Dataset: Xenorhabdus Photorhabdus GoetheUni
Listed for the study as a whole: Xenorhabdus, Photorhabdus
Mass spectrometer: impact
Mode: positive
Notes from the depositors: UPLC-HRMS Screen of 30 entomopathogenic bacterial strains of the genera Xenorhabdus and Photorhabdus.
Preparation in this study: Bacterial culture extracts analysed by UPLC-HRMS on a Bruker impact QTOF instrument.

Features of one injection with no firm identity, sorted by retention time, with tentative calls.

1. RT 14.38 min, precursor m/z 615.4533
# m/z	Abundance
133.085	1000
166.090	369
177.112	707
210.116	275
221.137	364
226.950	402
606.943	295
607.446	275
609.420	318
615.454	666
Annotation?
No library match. Formula: undetermined.

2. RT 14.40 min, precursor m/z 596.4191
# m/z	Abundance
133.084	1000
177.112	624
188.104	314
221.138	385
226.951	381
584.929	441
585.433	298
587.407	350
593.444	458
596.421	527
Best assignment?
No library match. Formula: undetermined.

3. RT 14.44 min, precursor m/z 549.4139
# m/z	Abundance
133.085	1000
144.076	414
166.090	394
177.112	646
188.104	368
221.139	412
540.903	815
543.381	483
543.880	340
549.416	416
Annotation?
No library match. Formula: undetermined.
